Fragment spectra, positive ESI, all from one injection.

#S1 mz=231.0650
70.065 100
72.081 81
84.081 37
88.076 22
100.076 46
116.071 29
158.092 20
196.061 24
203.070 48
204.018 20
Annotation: Neutral losses: CO to 203.070. Low-mass fragments fit 116.071 C5H10NO2+, 100.076 C5H10NO+, 88.076 C4H10NO+, 84.081 C5H10N+, 72.081 C4H10N+, 70.065 C4H8N+. Possible markers: 84.081 (lysine or pipecolate immonium), 70.065 (proline immonium). Retention time: 14 s.

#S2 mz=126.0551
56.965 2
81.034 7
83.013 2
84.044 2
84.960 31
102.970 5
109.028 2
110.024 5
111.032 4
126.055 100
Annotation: Ion formula probably C6H8NO2+. Retention time: 22 s.

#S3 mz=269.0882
110.071 8 C5H8N3+
121.065 6 C8H9O+
136.062 5
137.046 100 C5H5N4O+
138.049 7
152.057 33
153.060 4
252.123 6
Annotation: Tentatively Inosine, O=c1nc[nH]c2c1ncn2C1OC(CO)C(O)C1O (C10H12N4O5, [M+H]+). Class: Purine nucleosides. Retention time: 23 s.
Ranked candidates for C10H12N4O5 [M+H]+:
  Inosine, O=c1nc[nH]c2c1ncn2C1OC(CO)C(O)C1O (0.68)
  Allopurinol riboside, OCC1OC(n2ncc3c(O)ncnc32)C(O)C1O (0.04)
  not listed (0.28)

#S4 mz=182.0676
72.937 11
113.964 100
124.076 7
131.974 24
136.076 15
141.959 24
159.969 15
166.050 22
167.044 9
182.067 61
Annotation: Ion formula probably C6H8N5O2+. The call may need more than this one scan. Some main peaks are unassigned, so the spectrum may be mixed. Retention time: 25 s.

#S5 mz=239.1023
72.081 37 C4H10N+
84.081 16 C5H10N+
110.060 18 C6H8NO+
136.076 100 C8H10NO+
140.034 48 C6H6NO3+ loss of C5H9NO
165.055 48 C9H9O3+ loss of C2H6N2O
182.081 61 C9H12NO3+ loss of C2H3NO
193.098 36 C10H13N2O2+ loss of CH2O2
195.092 49
239.102 24 precursor
Annotation: Tentatively Gly-Tyr, NCC(=O)NC(Cc1ccc(O)cc1)C(=O)O or a related isomer (C11H14N2O4, [M+H]+). Class: Carboxylic acids and derivatives. Retention time: 27 s.
Ranked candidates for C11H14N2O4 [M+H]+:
  Gly-Tyr, NCC(=O)NC(Cc1ccc(O)cc1)C(=O)O (0.63)
  not listed (0.37)

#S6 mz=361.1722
72.081 60 C4H10N+
84.044 43 C4H6NO+
86.096 100 C5H12N+
102.055 27 C4H8NO2+
118.086 55 C5H12NO2+
120.065 28 C4H10NO3+
181.061 23 C8H9N2O3+
200.140 74 C9H18N3O2+
201.123 32 C9H17N2O3+
361.171 28 precursor
Annotation: Likely formula C14H24N4O7 ([M+H]+, ion C14H25N4O7+). Retention time: 27 s.
Ranked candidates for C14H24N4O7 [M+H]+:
  Glu-Val-Asn, CC(C)C(NC(=O)C(N)CCC(=O)O)C(=O)NC(CC(N)=O)C(=O)O (0.09)
  Glu-Asn-Val, CC(C)C(NC(=O)C(CC(N)=O)NC(=O)C(N)CCC(=O)O)C(=O)O (0.03)
  not listed (0.88)

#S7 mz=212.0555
87.044 38 C4H7O2+
126.055 57 C6H8NO2+ loss of C3H2O3
127.058 4
156.066 5 C7H10NO3+ loss of C2O2
166.084 5
184.061 100 C8H10NO4+ loss of CO
185.064 9
195.077 4
212.055 81 precursor
Annotation: Ion formula probably C9H10NO5+. Retention time: 28 s.

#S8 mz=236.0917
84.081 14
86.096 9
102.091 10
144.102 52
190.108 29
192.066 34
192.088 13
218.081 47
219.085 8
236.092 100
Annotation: Ion formula probably C12H14NO4+. Retention time: 28 s.

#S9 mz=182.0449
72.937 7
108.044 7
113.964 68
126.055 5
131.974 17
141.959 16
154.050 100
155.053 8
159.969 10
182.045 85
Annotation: Ion formula probably C8H8NO4+. Retention time: 33 s.

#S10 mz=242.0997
84.044 20 C4H6NO+
86.096 27 C5H12N+
112.037 9 C3H7NNaO2+
129.066 12
132.102 14 C6H14NO2+
153.052 8 C6H10NaO3+ loss of C3H7NO2
182.045 8
197.129 27
224.089 9 C9H15NNaO4+ loss of H2O
242.100 100 precursor
Annotation: Composition C9H17NNaO5+; not identified further. Retention time: 35 s.

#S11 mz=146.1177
84.044 100 C4H6NO+ loss of C3H10O
84.081 39 C5H10N+ loss of C2H6O2
86.096 38 C5H12N+ loss of C2H4O2
100.112 36 C6H14N+ loss of CH2O2
102.055 31 C4H8NO2+ loss of C3H8
104.107 12 C5H14NO+ loss of C2H2O
128.107 13 C7H14NO+ loss of H2O
130.050 41
130.086 10 C6H12NO2+ loss of CH4
146.118 11 precursor
Annotation: Composition C7H16NO2+; not identified further. Class: Carboxylic acids and derivatives. A better scan would help confirm this. Retention time: 36 s.

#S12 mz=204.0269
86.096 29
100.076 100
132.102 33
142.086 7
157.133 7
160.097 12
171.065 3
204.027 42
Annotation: Unknown. Retention time: 36 s.

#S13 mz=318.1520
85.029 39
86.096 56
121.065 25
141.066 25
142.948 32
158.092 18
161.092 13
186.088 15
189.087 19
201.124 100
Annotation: Low-mass fragments fit 161.092 C6H13N2O3+, 158.092 C6H12N3O2+, 141.066 C6H9N2O2+, 121.065 C8H9O+, 86.096 C5H12N+, 85.029 C4H5O2+. Possible markers: 86.096 (leucine or isoleucine immonium). Retention time: 41 s.

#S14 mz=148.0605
84.044 100 C4H6NO+ loss of CH2O2 + H2O
84.081 14
97.007 11
101.116 10
102.055 39 C4H8NO2+ loss of CH2O2
105.033 9
107.950 9
130.008 9
130.050 29 C5H8NO3+ loss of H2O
130.967 13
Annotation: [M+H]+ of C5H9NO4, probably glutamic acid, NC(CCC(=O)O)C(=O)O. Class: Carboxylic acids and derivatives. A better scan would help confirm this. Retention time: 42 s.
Ranked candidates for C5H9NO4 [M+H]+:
  glutamic acid, NC(CCC(=O)O)C(=O)O (0.89)
  not listed (0.11)

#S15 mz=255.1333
84.081 17 C5H10N+
94.065 12 C6H8N+
112.051 30
148.112 82 C10H14N+
149.116 11
158.096 13 C11H12N+ loss of CH7NO4
163.123 10 C10H15N2+ loss of C2H4O4
175.123 100 C11H15N2+ loss of CH4O4
176.127 14
237.123 12 C12H17N2O3+ loss of H2O
Annotation: Tentatively pyrraline, NC(CCCCn1c(C=O)ccc1CO)C(=O)O (C12H18N2O4, [M+H]+). Class: Carboxylic acids and derivatives. Retention time: 46 s.
Ranked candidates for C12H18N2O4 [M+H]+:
  pyrraline, NC(CCCCn1c(C=O)ccc1CO)C(=O)O (0.68)
  NC(CCCCc1cc(CO)[nH]c1C=O)C(=O)O (0.04)
  not listed (0.28)

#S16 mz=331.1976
72.081 74 C4H10N+
86.096 69 C5H12N+
141.102 16 C7H13N2O+
149.060 11 C9H9O2+
169.097 15 C8H13N2O2+
185.165 32 C10H21N2O+
186.124 100 C8H16N3O2+
213.160 14 C11H21N2O2+
214.119 16 C9H16N3O3+
215.139 10 C10H19N2O3+
Annotation: Tentatively Asn-Val-Val, CC(C)C(NC(=O)C(NC(=O)C(N)CC(N)=O)C(C)C)C(=O)O or a related isomer (C14H26N4O5, [M+H]+). Class: Polypeptides. Retention time: 47 s.
Ranked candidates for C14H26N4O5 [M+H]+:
  Asn-Val-Val, CC(C)C(NC(=O)C(NC(=O)C(N)CC(N)=O)C(C)C)C(=O)O (0.37)
  not listed (0.63)

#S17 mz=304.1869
60.045 4 C2H6NO+
72.081 16 C4H10N+
86.096 6 C5H12N+
87.055 5 C3H7N2O+
114.092 8 C6H12NO+
118.086 3
159.113 100 C7H15N2O2+
160.116 10
187.108 20 C8H15N2O3+
Annotation: Tentatively Ser-Val-Val, CC(C)C(NC(=O)C(NC(=O)C(N)CO)C(C)C)C(=O)O or a related isomer (C13H25N3O5, [M+H]+). Class: Polypeptides. Retention time: 48 s.
Ranked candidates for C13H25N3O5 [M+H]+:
  Ser-Val-Val, CC(C)C(NC(=O)C(NC(=O)C(N)CO)C(C)C)C(=O)O (0.66)
  not listed (0.34)

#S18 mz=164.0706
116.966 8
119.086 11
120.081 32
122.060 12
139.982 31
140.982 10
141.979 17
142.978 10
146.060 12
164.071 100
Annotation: Likely formula C9H9NO2 ([M+H]+, ion C9H10NO2+). Retention time: 53 s.

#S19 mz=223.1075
113.964 12
120.081 100 C8H10N+
121.084 9
155.975 15
156.982 7
166.086 59 C9H12NO2+ loss of C2H3NO
177.102 21 C10H13N2O+ loss of CH2O2
177.957 13
183.099 8
200.973 13
Annotation: Likely Glycyl-phenylalanine, NCC(=O)NC(Cc1ccccc1)C(=O)O or a close isomer (C11H14N2O3, [M+H]+). Class: Carboxylic acids and derivatives. Retention time: 54 s.
Ranked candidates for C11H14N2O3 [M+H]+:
  Glycyl-phenylalanine, NCC(=O)NC(Cc1ccccc1)C(=O)O (0.87)
  not listed (0.13)

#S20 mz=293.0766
84.044 13 C4H6NO+
120.081 36 C8H10N+
135.055 33 C7H7N2O+
166.086 32
173.071 14 C10H9N2O+
219.077 19 C11H11N2O3+ loss of C2H2O3
231.113 21
265.082 55 C12H13N2O5+ loss of CO
277.118 14
293.076 100 precursor
Annotation: Ion formula probably C13H13N2O6+. Retention time: 72 s.

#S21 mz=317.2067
82.065 11 C5H8N+
84.081 100 C5H10N+
86.097 11 C5H12N+
98.097 18 C6H12N+
128.071 50 C6H10NO2+
130.086 47 C6H12NO2+
142.086 26 C7H12NO2+
186.077 16 C8H12NO4+
203.103 27 C8H15N2O4+
317.207 27 precursor
Annotation: Likely formula C15H28N2O5 ([M+H]+, ion C15H29N2O5+). Retention time: 72 s.

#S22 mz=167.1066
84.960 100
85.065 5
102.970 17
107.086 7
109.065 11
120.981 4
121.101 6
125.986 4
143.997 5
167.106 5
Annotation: Likely formula C10H14O2 ([M+H]+, ion C10H15O2+). Some main peaks are unassigned, so the spectrum may be mixed. Retention time: 95 s.

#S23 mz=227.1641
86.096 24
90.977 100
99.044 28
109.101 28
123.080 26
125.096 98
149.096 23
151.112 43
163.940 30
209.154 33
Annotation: Neutral losses: H2O to 209.154. Low-mass fragments fit 151.112 C10H15O+, 125.096 C8H13O+, 123.080 C8H11O+, 109.101 C8H13+, 99.044 C5H7O2+. Retention time: 114 s.

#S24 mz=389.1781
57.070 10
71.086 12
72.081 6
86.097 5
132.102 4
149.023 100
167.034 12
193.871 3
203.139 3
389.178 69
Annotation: Low-mass fragments fit 86.097 C5H12N+, 72.081 C4H10N+, 71.086 C5H11+, 57.070 C4H9+. Retention time: 117 s.

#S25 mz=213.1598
88.076 27 C4H10NO+
93.070 14 C7H9+
95.049 14 C6H7O+
107.049 15 C7H7O+
135.081 17 C9H11O+ loss of C2H10N2O
140.047 15
155.070 27
177.138 21 C11H17N2+ loss of 2 H2O
195.150 60 C11H19N2O+ loss of H2O
213.160 100 precursor
Annotation: Ion formula probably C11H21N2O2+. Retention time: 121 s.

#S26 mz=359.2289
72.081 58 C4H10N+
84.044 22 C4H6NO+
86.096 100 C5H12N+
87.044 32 C4H7O2+
116.071 29 C5H10NO2+
118.086 25 C5H12NO2+
132.102 80 C6H14NO2+
182.129 42 C9H16N3O+
183.113 76 C9H15N2O2+
201.124 23 C9H17N2O3+
Annotation: Tentatively Gln-Val-Leu, CC(C)CC(NC(=O)C(NC(=O)C(N)CCC(N)=O)C(C)C)C(=O)O or a related isomer (C16H30N4O5, [M+H]+). Retention time: 121 s.
Ranked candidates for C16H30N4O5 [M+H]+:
  Gln-Val-Leu, CC(C)CC(NC(=O)C(NC(=O)C(N)CCC(N)=O)C(C)C)C(=O)O (0.33)
  Gln-Val-Ile, CCC(C)C(NC(=O)C(NC(=O)C(N)CCC(N)=O)C(C)C)C(=O)O (0.12)
  not listed (0.55)

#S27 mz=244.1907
86.060 57 C4H8NO+
86.096 100 C5H12N+
95.049 29 C6H7O+
99.044 47 C5H7O2+
109.065 22 C7H9O+
135.081 22
143.107 31 C8H15O2+
153.091 22
211.133 28
244.191 39 precursor
Annotation: Likely formula C13H25NO3 ([M+H]+, ion C13H26NO3+). Retention time: 132 s.

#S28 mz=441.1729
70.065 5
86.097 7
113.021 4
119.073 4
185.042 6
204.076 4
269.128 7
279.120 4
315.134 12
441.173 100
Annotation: Neutral losses: C6H10O5 to 279.120. Low-mass fragments fit 86.097 C5H12N+, 70.065 C4H8N+. Possible markers: 86.097 (leucine or isoleucine immonium), 70.065 (proline immonium). Retention time: 136 s.

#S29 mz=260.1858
70.065 13 C4H8N+
81.070 13 C6H9+
100.039 30 C4H6NO2+
118.050 14 C4H8NO3+
146.045 100 C5H8NO4+
179.107 18 C11H15O2+ loss of C2H11NO2
209.117 19
214.144 19 C11H20NO3+ loss of C2H6O
225.112 17
245.138 18
Annotation: Ion formula probably C13H26NO4+. Retention time: 142 s.

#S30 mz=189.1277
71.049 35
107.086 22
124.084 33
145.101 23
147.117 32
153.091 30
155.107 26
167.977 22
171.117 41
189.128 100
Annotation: Neutral losses: H2O to 171.117, C2H2O to 147.117. Low-mass fragments fit 171.117 C13H15+, 147.117 C11H15+, 145.101 C11H13+, 107.086 C8H11+, 71.049 C4H7O+. Retention time: 144 s.

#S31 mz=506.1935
70.065 13 C4H8N+
86.096 17 C5H12N+
119.073 41 C8H9N+•
136.076 31 C8H10NO+
252.101 12 C16H14NO2+
254.118 22 C16H16NO2+
269.128 49 C16H17N2O2+
270.132 11
315.134 100 C17H19N2O4+
316.137 32
Annotation: Likely formula C27H27N3O7 ([M+H]+, ion C27H28N3O7+). Retention time: 145 s.

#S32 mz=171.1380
71.049 43 C4H7O+
81.070 39 C6H9+ loss of C4H10O2
93.070 37 C7H9+ loss of C3H10O2
100.112 100
107.086 29 C8H11+ loss of C2H8O2
130.967 26
135.117 38 C10H15+ loss of 2 H2O
141.128 36 C9H17O+ loss of CH2O
148.977 21
153.127 46 C10H17O+ loss of H2O
Annotation: Likely formula C10H18O2 ([M+H]+, ion C10H19O2+). Retention time: 150 s.

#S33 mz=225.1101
90.977 26
93.070 18 C7H9+
99.044 37 C5H7O2+
121.101 27 C9H13+
123.081 41 C8H11O+
127.076 26 C7H11O2+ loss of C3H7NaO2
133.101 23 C10H13+ loss of H5NaO4
149.096 21 C10H13O+ loss of H5NaO3
209.154 21
225.110 100 precursor
Annotation: Ion formula probably C10H18NaO4+. The call may need more than this one scan. Retention time: 152 s.

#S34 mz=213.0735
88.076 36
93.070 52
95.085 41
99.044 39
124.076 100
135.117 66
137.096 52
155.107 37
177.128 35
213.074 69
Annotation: Ion formula probably C8H14NaO5+. The call may need more than this one scan. Some main peaks are unassigned, so the spectrum may be mixed. Retention time: 154 s.

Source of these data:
Sample origin: Homo sapiens
MS platform: Q Exactive
Preparation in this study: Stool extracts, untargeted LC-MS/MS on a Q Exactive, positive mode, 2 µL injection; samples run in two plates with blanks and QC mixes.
Method: positive mode, Q Exactive
Material: stool
Clinical group: schizophrenia
Study: Schizophrenia and aging study
MassIVE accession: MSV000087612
